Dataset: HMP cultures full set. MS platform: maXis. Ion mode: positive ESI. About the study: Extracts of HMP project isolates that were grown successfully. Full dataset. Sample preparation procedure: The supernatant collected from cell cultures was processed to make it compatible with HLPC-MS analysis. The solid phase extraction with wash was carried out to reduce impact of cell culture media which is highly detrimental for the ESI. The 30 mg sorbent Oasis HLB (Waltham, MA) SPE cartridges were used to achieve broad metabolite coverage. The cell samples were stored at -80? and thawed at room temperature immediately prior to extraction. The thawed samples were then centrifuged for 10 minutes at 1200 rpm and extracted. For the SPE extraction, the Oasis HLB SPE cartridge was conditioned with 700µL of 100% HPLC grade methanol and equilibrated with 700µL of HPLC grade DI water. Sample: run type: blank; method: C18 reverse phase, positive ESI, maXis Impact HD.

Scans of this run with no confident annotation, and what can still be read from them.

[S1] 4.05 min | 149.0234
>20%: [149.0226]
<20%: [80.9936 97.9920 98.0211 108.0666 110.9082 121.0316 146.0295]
Best ion formula, uncertain: C8H5O3+.

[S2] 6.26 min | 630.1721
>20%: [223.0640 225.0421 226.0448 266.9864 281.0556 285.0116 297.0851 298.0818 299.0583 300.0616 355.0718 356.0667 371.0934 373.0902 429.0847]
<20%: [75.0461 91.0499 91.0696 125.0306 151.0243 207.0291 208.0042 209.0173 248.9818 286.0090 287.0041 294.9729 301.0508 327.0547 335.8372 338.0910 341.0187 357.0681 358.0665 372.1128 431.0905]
Reads as siloxane background ion. A better scan would help confirm this. Estimated probability 0.93.

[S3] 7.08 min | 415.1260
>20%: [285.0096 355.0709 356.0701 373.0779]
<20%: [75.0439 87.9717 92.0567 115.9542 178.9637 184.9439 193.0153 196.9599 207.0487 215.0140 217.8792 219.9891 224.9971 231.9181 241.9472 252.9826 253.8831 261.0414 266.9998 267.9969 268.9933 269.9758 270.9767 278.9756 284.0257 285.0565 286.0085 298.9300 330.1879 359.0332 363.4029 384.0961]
Precursor loses C3H6 to 373.0779. Fragments with one fitting formula: 75.0439 C3H7O2+. No formula scored well. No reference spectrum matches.

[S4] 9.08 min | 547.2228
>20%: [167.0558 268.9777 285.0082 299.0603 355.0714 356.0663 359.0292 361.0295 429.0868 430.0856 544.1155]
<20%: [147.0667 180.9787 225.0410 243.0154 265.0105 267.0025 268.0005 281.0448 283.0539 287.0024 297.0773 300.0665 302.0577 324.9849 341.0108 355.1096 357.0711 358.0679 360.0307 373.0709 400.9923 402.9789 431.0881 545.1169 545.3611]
Reads as siloxane background ion. A better scan would help confirm this. Estimated probability 0.93.

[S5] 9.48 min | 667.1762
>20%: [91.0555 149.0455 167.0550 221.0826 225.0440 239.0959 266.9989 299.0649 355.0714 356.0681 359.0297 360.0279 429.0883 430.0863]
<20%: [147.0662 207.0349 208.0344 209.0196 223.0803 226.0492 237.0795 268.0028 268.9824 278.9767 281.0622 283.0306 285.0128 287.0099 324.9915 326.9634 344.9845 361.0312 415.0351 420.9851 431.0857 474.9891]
Reads as siloxane background ion. Estimated probability 0.95.

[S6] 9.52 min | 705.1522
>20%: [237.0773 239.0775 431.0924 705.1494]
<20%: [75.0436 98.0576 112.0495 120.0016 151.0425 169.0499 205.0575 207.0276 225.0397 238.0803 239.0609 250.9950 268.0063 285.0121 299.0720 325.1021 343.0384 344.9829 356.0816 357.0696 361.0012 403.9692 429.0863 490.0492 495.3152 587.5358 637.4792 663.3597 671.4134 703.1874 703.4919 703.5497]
Fragments with one fitting formula: 112.0495 C4H6N3O+, 75.0436 C3H7O2+. No formula scored well. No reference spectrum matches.

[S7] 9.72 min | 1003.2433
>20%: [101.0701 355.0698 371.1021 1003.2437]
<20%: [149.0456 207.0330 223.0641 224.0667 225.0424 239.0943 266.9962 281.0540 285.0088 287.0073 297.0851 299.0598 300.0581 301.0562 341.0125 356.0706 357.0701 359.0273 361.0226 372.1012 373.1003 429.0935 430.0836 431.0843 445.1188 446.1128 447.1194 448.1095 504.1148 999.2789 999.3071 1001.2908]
Fragments with one fitting formula: 101.0701 C4H9N2O+. No formula scored well. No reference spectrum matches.
